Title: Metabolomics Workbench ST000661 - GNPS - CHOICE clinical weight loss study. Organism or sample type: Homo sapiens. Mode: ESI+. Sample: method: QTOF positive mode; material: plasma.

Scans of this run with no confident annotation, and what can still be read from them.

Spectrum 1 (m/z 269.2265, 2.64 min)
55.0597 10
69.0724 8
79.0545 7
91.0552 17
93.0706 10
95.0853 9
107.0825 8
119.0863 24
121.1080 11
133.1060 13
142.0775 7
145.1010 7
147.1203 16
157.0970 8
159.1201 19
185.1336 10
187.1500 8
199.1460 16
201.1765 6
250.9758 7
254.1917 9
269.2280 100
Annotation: Best ion formula, uncertain: C20H29+.

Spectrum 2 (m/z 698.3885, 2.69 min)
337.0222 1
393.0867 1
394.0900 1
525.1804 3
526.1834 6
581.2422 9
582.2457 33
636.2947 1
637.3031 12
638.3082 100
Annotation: Formula candidates: C39H56NO10+ (score 0.36, explains 66%).

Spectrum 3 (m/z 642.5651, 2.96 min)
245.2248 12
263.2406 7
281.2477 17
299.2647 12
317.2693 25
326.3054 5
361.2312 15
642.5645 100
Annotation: Best ion formula, uncertain: C38H76NO6+. Estimated probability 0.53.
Assigned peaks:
m/z 281.2477 C18H33O2+
m/z 317.2693 C18H37O4+
m/z 326.3054 C20H40NO2+
m/z 642.5645 C38H76NO6+ (precursor)

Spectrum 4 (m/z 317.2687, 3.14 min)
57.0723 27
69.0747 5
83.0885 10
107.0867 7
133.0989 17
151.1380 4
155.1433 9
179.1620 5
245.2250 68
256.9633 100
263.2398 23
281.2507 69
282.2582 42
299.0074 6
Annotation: Best ion formula, uncertain: C18H37O4+. This ion alone may not settle the call.

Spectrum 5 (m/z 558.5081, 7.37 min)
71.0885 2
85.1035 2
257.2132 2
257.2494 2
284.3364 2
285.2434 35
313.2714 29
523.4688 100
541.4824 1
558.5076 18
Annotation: Best ion formula, uncertain: C33H68NO5+. This ion alone may not settle the call.

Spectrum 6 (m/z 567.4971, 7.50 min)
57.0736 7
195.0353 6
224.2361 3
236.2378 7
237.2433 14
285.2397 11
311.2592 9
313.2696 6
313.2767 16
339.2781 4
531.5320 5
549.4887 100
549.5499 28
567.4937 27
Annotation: Ion C35H67O5+, likely [M+H]+ of C35H66O5; structure open. Class: Glycerolipids. Estimated probability 0.94.
Assigned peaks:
m/z 311.2592 C19H35O3+
m/z 549.4887 C35H65O4+ (loss of H2O)
m/z 567.4937 C35H67O5+ (precursor)

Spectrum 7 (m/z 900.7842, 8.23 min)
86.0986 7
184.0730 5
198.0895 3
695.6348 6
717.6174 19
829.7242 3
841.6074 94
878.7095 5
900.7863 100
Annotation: Best ion formula, uncertain: C57H104NO6+. What was isolated is the M+2 isotope of that ion.

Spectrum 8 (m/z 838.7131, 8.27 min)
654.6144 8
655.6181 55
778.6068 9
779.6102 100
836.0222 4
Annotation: Best ion formula, uncertain: C49H97N3O5P+. This ion alone may not settle the call.

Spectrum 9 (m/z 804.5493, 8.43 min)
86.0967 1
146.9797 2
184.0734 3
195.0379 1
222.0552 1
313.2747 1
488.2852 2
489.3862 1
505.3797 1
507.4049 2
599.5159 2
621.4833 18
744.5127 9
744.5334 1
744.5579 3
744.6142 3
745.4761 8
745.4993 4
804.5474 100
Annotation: Losses from the precursor: C3H9N to 745.4761. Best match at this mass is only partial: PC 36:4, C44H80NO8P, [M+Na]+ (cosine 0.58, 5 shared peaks).

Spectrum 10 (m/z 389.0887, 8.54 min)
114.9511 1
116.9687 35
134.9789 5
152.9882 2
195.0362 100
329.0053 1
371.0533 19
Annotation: Ion C18H15F2N4O2S+, likely [M+H]+ of C18H14F2N4O2S; structure open. Estimated probability 0.74.
Assigned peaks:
m/z 116.9687 C3FNOS+•
m/z 371.0533 C18H11F2N3O2S+•
Candidates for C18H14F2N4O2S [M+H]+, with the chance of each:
CCOc1ccc2nc(NC(=O)c3ccc4nc(C(F)F)[nH]c4c3)sc2c1, p=0.43
not listed, p=0.57

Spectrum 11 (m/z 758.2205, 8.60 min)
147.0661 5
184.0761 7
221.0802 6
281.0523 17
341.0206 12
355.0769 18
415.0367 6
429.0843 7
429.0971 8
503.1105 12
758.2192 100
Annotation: Likely siloxane background ion. Estimated probability 0.95.

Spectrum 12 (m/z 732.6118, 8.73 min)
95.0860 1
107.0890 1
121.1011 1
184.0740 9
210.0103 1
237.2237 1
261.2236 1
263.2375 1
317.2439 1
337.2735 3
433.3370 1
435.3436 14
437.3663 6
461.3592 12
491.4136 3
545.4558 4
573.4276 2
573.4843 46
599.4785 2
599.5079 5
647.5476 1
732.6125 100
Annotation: Best ion formula, uncertain: C45H82NO6+. This scan alone may not settle the call.

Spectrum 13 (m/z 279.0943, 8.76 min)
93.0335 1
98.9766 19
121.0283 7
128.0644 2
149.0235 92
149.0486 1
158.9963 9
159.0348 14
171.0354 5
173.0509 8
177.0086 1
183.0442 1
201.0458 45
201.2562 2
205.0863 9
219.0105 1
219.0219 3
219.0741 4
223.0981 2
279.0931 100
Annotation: Composition C18H16OP+; not identified further.

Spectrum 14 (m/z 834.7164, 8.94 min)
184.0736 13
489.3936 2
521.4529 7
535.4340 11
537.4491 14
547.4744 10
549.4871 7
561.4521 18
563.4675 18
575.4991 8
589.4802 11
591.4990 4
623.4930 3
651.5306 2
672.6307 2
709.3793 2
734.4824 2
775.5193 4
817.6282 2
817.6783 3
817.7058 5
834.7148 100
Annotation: Best ion formula, uncertain: C47H98N2O7P+. What was isolated is the M+1 isotope of that ion.

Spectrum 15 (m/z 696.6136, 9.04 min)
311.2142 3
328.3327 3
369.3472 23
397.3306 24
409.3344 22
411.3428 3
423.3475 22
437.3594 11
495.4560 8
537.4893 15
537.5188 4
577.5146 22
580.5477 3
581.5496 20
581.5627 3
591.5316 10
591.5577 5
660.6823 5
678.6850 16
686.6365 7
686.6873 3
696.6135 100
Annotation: Best ion formula, uncertain: C42H82NO6+.
